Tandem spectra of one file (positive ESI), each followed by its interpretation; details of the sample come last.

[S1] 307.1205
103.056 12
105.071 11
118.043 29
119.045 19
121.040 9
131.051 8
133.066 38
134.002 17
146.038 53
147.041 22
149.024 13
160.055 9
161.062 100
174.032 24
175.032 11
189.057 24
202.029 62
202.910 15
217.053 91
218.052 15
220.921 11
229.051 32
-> Losses from the precursor: C6H10O4 to 161.062. By mass alone: 121.040 C6H5N2O+, 105.071 C8H9+. Retention 778 s.

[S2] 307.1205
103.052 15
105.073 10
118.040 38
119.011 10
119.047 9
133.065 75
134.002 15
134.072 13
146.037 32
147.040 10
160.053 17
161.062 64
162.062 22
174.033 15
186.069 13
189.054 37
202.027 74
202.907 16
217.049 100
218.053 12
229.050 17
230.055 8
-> Losses from the precursor: C6H10O4 to 161.062. By mass alone: 134.072 C7H8N3+, 133.065 C9H9O+, 118.040 C6H4N3+. Retention 766 s.

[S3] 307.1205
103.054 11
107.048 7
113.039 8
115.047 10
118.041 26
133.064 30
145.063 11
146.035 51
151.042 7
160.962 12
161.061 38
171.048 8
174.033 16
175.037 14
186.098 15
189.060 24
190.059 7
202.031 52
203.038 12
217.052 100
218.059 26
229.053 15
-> Losses from the precursor: C6H10O4 to 161.061. By mass alone: 118.041 C6H4N3+, 113.039 C9H5+, 103.054 C8H7+. Retention 739 s.

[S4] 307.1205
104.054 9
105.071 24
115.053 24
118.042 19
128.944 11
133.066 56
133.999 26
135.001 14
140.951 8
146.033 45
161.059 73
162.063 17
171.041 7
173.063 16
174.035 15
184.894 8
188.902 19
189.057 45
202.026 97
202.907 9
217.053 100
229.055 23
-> No confident match or formula. Retention 744 s.

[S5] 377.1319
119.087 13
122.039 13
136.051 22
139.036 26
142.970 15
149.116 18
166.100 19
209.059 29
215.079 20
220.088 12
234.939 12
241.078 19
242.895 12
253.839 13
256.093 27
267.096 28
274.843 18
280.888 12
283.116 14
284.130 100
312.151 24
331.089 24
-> Losses from the precursor: C2H6O to 331.089, C6H10O5 to 215.079. Retention 734 s.

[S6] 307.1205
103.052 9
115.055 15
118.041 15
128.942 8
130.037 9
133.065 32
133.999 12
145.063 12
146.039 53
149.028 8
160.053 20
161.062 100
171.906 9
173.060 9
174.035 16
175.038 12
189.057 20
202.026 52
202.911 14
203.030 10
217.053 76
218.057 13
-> Losses from the precursor: C6H10O4 to 161.062. By mass alone: 133.065 C9H9O+, 115.055 C9H7+. Retention 756 s.

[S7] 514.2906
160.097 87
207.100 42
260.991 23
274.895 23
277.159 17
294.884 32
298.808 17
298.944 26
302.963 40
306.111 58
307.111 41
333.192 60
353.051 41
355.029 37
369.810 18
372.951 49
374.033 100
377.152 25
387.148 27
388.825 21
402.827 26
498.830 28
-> By mass alone: 160.097 C7H14NO3+. Retention 758 s.

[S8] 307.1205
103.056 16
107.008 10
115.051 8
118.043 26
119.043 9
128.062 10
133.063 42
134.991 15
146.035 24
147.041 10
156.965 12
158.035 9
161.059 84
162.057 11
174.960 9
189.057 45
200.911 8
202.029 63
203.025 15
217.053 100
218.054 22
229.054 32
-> Ranked ion formulas (unconfirmed): C17H15N4O2+ (40% of fragment height). Retention 727 s.

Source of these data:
Listed for the study as a whole: Human, Rat, Mouse, Monkey
Mass spectrometer: 6530 QTOF/MS
Time: 4 h
Material: liver microsomes
Data set: sildenafil citrate in vitro metabolism data at human, rat, mouse, monkey, dog microsome
